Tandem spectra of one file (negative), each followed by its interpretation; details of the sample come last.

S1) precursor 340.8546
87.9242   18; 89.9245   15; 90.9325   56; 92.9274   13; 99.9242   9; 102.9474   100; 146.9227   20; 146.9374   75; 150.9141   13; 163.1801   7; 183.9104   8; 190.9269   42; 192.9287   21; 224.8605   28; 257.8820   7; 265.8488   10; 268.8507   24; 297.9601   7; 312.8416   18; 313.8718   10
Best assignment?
Reads as inorganic or metal-containing ion. Elutes at 1.1 min. Energy setting: 40.

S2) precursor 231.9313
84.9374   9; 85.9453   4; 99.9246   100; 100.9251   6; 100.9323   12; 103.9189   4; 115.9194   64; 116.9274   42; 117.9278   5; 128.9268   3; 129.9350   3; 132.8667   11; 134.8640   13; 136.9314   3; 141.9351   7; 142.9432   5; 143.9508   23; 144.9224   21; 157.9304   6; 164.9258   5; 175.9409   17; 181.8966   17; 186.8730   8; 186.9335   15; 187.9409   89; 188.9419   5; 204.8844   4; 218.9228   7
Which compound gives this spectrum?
Reads as inorganic or metal-containing ion. Elutes at 1.1 min. Energy setting: 40.

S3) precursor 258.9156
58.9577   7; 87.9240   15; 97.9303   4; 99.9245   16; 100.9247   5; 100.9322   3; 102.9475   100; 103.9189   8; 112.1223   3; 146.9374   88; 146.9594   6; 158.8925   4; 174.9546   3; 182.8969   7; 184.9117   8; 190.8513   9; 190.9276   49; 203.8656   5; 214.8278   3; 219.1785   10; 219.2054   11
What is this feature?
Reads as inorganic or metal-containing ion. Elutes at 1.1 min. Energy setting: 40.

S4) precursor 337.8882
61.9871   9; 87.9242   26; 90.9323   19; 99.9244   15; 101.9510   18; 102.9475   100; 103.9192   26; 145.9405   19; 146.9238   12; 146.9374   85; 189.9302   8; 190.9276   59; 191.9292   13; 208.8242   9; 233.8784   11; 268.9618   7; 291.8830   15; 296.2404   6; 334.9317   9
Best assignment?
Reads as inorganic or metal-containing ion. Elutes at 1.1 min. Energy setting: 40.

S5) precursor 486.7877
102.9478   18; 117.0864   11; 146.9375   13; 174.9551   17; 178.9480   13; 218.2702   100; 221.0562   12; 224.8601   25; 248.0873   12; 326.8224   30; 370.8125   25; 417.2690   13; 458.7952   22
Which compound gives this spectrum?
Reads as inorganic or metal-containing ion. A better scan would help confirm this. Elutes at 1.1 min. Energy setting: 40.

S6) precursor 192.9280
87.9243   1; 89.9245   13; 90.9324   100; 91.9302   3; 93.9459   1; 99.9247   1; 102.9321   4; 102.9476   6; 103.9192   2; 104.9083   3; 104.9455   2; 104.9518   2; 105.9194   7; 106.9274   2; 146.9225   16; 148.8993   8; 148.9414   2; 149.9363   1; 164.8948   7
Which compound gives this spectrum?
Reads as inorganic or metal-containing ion. Elutes at 1.1 min. Energy setting: 40.

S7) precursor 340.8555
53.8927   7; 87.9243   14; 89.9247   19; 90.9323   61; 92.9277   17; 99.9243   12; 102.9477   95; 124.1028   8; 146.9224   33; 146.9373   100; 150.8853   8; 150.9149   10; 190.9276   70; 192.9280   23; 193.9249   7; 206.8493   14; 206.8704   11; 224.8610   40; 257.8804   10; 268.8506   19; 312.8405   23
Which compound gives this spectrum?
Reads as inorganic or metal-containing ion. Elutes at 1.1 min. Energy setting: 40.

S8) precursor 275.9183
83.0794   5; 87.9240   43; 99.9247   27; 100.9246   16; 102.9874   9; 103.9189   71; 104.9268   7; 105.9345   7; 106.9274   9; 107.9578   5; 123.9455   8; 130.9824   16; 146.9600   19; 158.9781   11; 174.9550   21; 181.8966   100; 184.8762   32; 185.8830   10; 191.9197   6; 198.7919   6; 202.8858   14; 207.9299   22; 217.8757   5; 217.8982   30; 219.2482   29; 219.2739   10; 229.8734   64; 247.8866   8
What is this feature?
Reads as inorganic or metal-containing ion. The spectrum may be mixed. Elutes at 1.1 min. Energy setting: 40.

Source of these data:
Organism: Edwardsiella tarda
Mass spectrometer: Agilent 6470A
Preparation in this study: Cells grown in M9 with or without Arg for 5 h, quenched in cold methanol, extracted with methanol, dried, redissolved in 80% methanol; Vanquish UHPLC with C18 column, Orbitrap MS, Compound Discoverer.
Strain: ATCC 15947
Medium: M9 minimal medium
Material: Bacterial cells
Time: 5 h
Treatment: control (no arginine)
Dataset: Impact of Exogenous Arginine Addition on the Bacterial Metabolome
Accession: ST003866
